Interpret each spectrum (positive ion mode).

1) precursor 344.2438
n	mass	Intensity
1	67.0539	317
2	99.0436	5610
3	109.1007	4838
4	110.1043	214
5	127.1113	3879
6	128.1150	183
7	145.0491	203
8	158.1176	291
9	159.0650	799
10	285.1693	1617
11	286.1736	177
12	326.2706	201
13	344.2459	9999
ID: Neutral losses: C3H9N to 285.1693. Ranked ion formulas (unconfirmed): C18H34NO5+ (74% of fragment height). If right, neutral C18H33NO5, [M+H]+. If C18H34NO5+: fragment formulas: 285.1693 C15H25O5+, 159.0650 C7H11O4+, 158.1176 C8H16NO2+, 127.1113 C8H15O+, 109.1007 C8H13+, 99.0436 C5H7O2+, 67.0539 C5H7+. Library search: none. It comes off at 451 s.

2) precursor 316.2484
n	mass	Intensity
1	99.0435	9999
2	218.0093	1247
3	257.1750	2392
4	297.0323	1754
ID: The ion is C17H34NO4+. A better scan would help confirm this. It comes off at 481 s.
Fragment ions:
  99.0435: C5H7O2+

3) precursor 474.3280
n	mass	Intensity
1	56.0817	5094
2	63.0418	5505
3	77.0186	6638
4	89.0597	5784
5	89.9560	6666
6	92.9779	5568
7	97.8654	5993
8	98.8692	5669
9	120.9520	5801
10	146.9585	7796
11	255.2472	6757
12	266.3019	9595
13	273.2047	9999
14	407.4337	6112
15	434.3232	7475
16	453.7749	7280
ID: The ion is C21H48NO10+. A better scan would help confirm this. It comes off at 243 s.

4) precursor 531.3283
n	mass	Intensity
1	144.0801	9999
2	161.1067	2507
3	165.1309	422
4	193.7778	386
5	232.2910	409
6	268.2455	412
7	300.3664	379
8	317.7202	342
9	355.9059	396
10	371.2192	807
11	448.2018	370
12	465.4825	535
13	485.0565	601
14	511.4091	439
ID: Small ions: 161.1067 C10H13N2+, 144.0801 C10H10N+. Ranked ion formulas (unconfirmed): C26H47N2O9+ (44% of fragment height). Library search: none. It comes off at 193 s.

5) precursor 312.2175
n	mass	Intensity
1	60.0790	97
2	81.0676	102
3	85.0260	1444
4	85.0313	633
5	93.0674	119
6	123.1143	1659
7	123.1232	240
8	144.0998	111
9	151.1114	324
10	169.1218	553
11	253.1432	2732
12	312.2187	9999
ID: Neutral losses: C3H9N to 253.1432. Small ions: 169.1218 C10H17O2+, 151.1114 C10H15O+. Formula: undetermined. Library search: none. It comes off at 391 s.

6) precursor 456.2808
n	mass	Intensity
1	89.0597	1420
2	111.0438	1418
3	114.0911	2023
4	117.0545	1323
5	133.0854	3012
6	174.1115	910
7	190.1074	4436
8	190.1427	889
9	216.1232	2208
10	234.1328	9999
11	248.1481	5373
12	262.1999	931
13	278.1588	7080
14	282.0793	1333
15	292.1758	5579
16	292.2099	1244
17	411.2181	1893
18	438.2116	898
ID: Ion formula probably C20H42NO10+. This ion alone may not settle the call. It comes off at 189 s.
Fragment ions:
  89.0597: C4H9O2+
  111.0438: C6H7O2+
  114.0911: C6H12NO+
  117.0545: C5H9O3+
  133.0854: C6H13O3+
  174.1115: C8H16NO3+
  190.1074: C8H16NO4+
  190.1427: C9H20NO3+
  234.1328: C10H20NO5+
  248.1481: C11H22NO5+
  262.1999: C13H28NO4+
  278.1588: C12H24NO6+
  292.2099: C14H30NO5+

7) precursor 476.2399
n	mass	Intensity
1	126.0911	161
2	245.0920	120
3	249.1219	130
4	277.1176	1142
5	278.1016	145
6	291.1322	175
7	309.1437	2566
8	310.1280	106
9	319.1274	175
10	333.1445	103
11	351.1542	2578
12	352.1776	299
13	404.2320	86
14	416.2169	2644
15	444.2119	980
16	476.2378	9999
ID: Ion formula probably C24H34N3O7+. It comes off at 414 s.
Fragment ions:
  126.0911: C7H12NO+
  245.0920: C13H13N2O3+
  249.1219: C13H17N2O3+
  277.1176: C14H17N2O4+
  278.1016: C14H16NO5+
  291.1322: C15H19N2O4+
  309.1437: C15H21N2O5+
  310.1280: C15H20NO6+
  319.1274: C16H19N2O5+
  351.1542: C17H23N2O6+
  352.1776: C21H24N2O3+•
  416.2169: C22H30N3O5+ loss of C2H4O2
  444.2119: C23H30N3O6+ loss of CH4O
  476.2378: C24H34N3O7+ (precursor)

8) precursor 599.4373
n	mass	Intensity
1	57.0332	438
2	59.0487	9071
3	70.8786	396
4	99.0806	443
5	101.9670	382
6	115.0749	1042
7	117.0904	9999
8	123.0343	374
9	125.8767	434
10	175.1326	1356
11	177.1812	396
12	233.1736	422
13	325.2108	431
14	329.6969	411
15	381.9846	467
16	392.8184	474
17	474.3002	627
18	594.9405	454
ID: [M+H]+ of C30H62O11; best candidate, uncertain: PPG (10), CC(O)COC(C)COC(C)COC(C)COC(C)COC(C)COC(C)COC(C)COC(C)COC(C)CO. Likely class: Organooxygen compounds. It comes off at 495 s.
Chance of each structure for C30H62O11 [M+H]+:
  PPG (10), CC(O)COC(C)COC(C)COC(C)COC(C)COC(C)COC(C)COC(C)COC(C)COC(C)CO, p=0.70
  CC(O)COC(C)COC(C)COC(C)COC(C)COCC(C)OCC(C)OCC(C)OCC(C)OCC(C)O, p=0.05
  none of these, p=0.25
Fragment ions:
  57.0332: C3H5O+
  59.0487: C3H7O+
  99.0806: C6H11O+
  115.0749: C6H11O2+
  117.0904: C6H13O2+
  175.1326: C9H19O3+
  233.1736: C12H25O4+

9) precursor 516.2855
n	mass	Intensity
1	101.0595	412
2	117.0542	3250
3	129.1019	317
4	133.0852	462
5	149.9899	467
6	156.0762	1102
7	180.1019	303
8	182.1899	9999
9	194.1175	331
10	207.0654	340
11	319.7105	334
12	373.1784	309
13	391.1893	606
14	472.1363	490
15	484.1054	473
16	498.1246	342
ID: Small ions: 156.0762 C6H10N3O2+, 117.0542 C5H9O3+. Formula: undetermined. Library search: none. It comes off at 329 s.

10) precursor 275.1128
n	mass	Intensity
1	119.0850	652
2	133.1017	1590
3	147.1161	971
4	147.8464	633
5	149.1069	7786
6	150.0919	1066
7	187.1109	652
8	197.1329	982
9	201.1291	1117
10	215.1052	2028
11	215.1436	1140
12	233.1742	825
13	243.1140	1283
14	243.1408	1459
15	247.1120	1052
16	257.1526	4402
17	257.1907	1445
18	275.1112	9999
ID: Small ions: 149.1069 C9H13N2+. Formula: undetermined. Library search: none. It comes off at 440 s.

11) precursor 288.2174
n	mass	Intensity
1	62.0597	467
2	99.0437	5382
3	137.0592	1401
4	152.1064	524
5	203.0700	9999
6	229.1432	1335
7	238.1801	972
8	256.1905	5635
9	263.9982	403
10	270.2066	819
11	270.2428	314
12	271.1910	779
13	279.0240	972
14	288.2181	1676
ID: Ion formula probably C15H30NO4+. It comes off at 414 s.
Fragment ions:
  62.0597: C2H8NO+
  99.0437: C5H7O2+
  137.0592: C8H9O2+
  152.1064: C9H14NO+
  229.1432: C12H21O4+ loss of C3H9N
  238.1801: C14H24NO2+ loss of CH6O2
  256.1905: C14H26NO3+ loss of CH4O
  288.2181: C15H30NO4+ (precursor)

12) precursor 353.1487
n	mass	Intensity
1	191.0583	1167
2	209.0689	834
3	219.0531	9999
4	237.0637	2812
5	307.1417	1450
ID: Neutral losses: CH2O2 to 307.1417. Ranked ion formulas (unconfirmed): C16H27NaO5P+ (92% of fragment height). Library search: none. It comes off at 109 s.

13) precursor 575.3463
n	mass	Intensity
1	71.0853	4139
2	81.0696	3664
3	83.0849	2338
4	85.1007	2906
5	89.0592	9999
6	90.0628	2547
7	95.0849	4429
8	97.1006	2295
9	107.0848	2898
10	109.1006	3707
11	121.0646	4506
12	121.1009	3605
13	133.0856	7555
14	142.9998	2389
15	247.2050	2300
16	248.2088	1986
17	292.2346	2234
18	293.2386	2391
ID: Ion formula probably C26H55O11S+. The call may need more than this one scan. It comes off at 589 s.
Chance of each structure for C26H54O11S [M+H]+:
  CCCCCCCCCCCCOCCOCCOCCOCCOCCOCCOCCOS(=O)(=O)O, p=0.32
  none of these, p=0.68
Fragment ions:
  71.0853: C5H11+
  81.0696: C6H9+
  83.0849: C6H11+
  85.1007: C6H13+
  89.0592: C4H9O2+
  95.0849: C7H11+
  97.1006: C7H13+
  107.0848: C8H11+
  109.1006: C8H13+
  121.0646: C8H9O+
  121.1009: C9H13+
  133.0856: C6H13O3+
  142.9998: C2H7O5S+
  247.2050: C17H27O+

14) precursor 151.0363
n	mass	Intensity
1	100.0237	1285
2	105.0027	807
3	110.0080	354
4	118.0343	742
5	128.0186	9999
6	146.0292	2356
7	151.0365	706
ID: Probably not a sample metabolite as such: magnesium adduct ion, MgC5H7N2O2+. It comes off at 63 s.

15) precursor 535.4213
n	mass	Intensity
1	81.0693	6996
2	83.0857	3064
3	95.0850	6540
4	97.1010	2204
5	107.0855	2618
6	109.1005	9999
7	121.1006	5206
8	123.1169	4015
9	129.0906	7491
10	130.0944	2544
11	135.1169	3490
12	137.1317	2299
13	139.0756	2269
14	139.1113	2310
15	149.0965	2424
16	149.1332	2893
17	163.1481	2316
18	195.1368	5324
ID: Ion formula probably C29H59O8+. This ion alone may not settle the call. It comes off at 661 s.
Fragment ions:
  81.0693: C6H9+
  83.0857: C6H11+
  95.0850: C7H11+
  97.1010: C7H13+
  107.0855: C8H11+
  109.1005: C8H13+
  121.1006: C9H13+
  123.1169: C9H15+
  129.0906: C7H13O2+
  135.1169: C10H15+
  137.1317: C10H17+
  139.0756: C8H11O2+
  139.1113: C9H15O+
  163.1481: C12H19+
  195.1368: C12H19O2+

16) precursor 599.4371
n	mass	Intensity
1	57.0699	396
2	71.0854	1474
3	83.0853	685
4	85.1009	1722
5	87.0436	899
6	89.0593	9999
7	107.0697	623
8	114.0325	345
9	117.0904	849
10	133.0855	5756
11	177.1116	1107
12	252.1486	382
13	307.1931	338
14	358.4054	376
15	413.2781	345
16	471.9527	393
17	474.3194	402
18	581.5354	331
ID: [M+H]+ of C30H62O11; a weak lead is CCCCCCCCCCOCCOCCOCCOCCOCCOCCOCCOCCOCCOCCO or something close to it. Likely class: Organooxygen compounds. It comes off at 565 s.
Chance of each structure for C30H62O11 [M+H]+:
  CCCCCCCCCCOCCOCCOCCOCCOCCOCCOCCOCCOCCOCCO, p=0.59
  CCCCCCC(CCC)OCCOCCOCCOCCOCCOCCOCCOCCOCCOCCO, p=0.03
  none of these, p=0.38
Fragment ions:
  71.0854: C5H11+
  83.0853: C6H11+
  85.1009: C6H13+
  87.0436: C4H7O2+
  89.0593: C4H9O2+
  107.0697: C4H11O3+
  117.0904: C6H13O2+
  133.0855: C6H13O3+
  177.1116: C8H17O4+

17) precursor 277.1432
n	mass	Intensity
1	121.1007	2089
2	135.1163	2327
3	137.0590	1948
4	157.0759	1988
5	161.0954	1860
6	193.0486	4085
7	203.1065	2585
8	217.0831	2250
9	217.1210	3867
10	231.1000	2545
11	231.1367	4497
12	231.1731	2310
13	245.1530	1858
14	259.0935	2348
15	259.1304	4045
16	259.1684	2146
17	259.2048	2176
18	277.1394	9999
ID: Neutral losses: H2O to 259.1304, CH2O2 to 231.1367, C2H6O to 231.1000, C2H4O2 to 217.1210. Small ions: 135.1163 C10H15+, 121.1007 C9H13+. Formula: undetermined. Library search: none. It comes off at 13 s.

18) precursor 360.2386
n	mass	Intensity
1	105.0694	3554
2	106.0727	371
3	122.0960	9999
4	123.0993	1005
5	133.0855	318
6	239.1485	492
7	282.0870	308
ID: Ion formula probably C18H34NO6+. It comes off at 131 s.
Fragment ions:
  105.0694: C8H9+
  239.1485: C10H23O6+

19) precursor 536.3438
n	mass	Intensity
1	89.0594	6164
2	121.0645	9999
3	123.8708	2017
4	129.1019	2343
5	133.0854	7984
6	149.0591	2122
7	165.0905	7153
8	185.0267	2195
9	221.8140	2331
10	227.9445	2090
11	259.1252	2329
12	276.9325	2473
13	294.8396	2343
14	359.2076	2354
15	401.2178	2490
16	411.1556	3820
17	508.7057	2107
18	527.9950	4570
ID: Small ions: 165.0905 C10H13O2+, 133.0854 C6H13O3+, 129.1019 C6H13N2O+, 121.0645 C8H9O+, 89.0594 C4H9O2+. Commonly read as 133.0854 (polyethylene glycol unit), 89.0594 (polyethylene glycol unit), though other structures fit. Formula: undetermined. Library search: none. It comes off at 373 s.

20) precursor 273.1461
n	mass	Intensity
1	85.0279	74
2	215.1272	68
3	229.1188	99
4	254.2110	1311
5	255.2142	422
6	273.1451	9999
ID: The ion is C15H22NaO3+. This ion alone may not settle the call. It comes off at 336 s.

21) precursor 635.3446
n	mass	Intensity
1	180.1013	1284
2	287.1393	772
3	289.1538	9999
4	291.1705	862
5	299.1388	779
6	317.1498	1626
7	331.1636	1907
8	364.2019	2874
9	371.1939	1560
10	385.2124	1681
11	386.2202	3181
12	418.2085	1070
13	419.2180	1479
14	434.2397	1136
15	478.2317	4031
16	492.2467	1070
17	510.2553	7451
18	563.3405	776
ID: C35H47N4O7+; most likely C35H46N4O7 as [M+H]+. No structure assigned. Likely class: Tetrapyrroles and derivatives. A better scan would help confirm this. It comes off at 488 s.
Fragment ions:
  180.1013: C10H14NO2+
  289.1538: C16H21N2O3+
  299.1388: C17H19N2O3+
  331.1636: C18H23N2O4+
  364.2019: C24H28O3+•
  371.1939: C21H27N2O4+
  385.2124: C25H27N3O+•
  386.2202: C25H28N3O+
  418.2085: C22H30N2O6+•
  419.2180: C25H29N3O3+•
  434.2397: C23H34N2O6+•
  478.2317: C27H32N3O5+
  492.2467: C28H34N3O5+

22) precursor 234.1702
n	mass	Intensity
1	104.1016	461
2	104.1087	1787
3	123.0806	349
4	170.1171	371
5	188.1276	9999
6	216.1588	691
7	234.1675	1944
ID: [M+H]+ of C11H23NO4; best candidate, uncertain: N-(3-ethoxypropyl)-2,4-dihydroxy-3,3-dimethylbutanamide, CCOCCCNC(=O)C(O)C(C)(C)CO. Likely class: Organooxygen compounds. It comes off at 218 s.
Chance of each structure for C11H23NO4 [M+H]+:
  N-(3-ethoxypropyl)-2,4-dihydroxy-3,3-dimethylbutanamide, CCOCCCNC(=O)C(O)C(C)(C)CO, p=0.66
  2,4-dihydroxy-N-(4-hydroxypentyl)-3,3-dimethylbutanamide, CC(O)CCCNC(=O)C(O)C(C)(C)CO, p=0.05
  none of these, p=0.29
Fragment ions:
  188.1276: C9H18NO3+ loss of C2H6O
  216.1588: C11H22NO3+ loss of H2O
  234.1675: C11H24NO4+ (precursor)

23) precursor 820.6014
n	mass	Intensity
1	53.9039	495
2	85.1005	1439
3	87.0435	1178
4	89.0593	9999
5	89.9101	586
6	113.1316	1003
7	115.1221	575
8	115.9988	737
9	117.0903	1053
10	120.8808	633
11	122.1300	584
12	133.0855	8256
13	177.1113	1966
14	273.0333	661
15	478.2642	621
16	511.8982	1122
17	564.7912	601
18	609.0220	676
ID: [M+NH4]+ of C40H82O15; a weak lead is CCCCCCCCCCCCOCCOCCOCCOCCOCCOCCOCCOCCOCCOCCOCCOCCOCCOCCO or something close to it. Likely class: Organooxygen compounds. It comes off at 600 s.
Chance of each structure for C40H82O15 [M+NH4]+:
  CCCCCCCCCCCCOCCOCCOCCOCCOCCOCCOCCOCCOCCOCCOCCOCCOCCOCCO, p=0.52
  none of these, p=0.48
Fragment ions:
  85.1005: C6H13+
  87.0435: C4H7O2+
  89.0593: C4H9O2+
  113.1316: C8H17+
  117.0903: C6H13O2+
  133.0855: C6H13O3+
  177.1113: C8H17O4+

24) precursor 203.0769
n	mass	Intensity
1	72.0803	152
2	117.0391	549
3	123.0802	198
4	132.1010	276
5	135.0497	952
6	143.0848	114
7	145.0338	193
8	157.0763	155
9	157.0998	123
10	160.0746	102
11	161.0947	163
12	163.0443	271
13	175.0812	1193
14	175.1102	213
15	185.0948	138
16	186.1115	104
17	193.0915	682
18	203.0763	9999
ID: Neutral losses: CO to 175.0812. Small ions: 143.0848 C11H11+, 132.1010 C6H14NO2+, 123.0802 C8H11O+, 72.0803 C4H10N+. Formula: undetermined. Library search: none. It comes off at 98 s.

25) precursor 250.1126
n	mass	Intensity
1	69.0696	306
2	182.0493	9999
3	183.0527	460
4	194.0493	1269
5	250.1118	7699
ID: [M+H]+ of C11H15N5S; best candidate, uncertain: N-(3-methylbut-2-enyl)-2-methylsulfanyl-7H-purin-6-amine, CSc1nc(NCC=C(C)C)c2[nH]cnc2n1. It comes off at 403 s.
Chance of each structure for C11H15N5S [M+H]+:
  N-(3-methylbut-2-enyl)-2-methylsulfanyl-7H-purin-6-amine, CSc1nc(NCC=C(C)C)c2[nH]cnc2n1, p=0.62
  none of these, p=0.38
Fragment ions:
  182.0493: C6H8N5S+ loss of C5H8
  194.0493: C7H8N5S+ loss of C4H8
  250.1118: C11H16N5S+ (precursor)

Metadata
Source given for the study: environmental samples
MS platform: LTQ Orbitrap Elite
Run details: latitude and longitude as deposited: 32.55 N, 117.08 W; material: seawater or river water; setting: river water (Tijuana River); site: Tijuana River; extract: PPL solid-phase extraction; method: LC-MS/MS positive mode, LTQ Orbitrap Elite
Study: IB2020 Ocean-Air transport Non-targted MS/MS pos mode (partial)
Tags: Non-targted MS/MS, DOM, Aerosols, Anthropogenic pollution
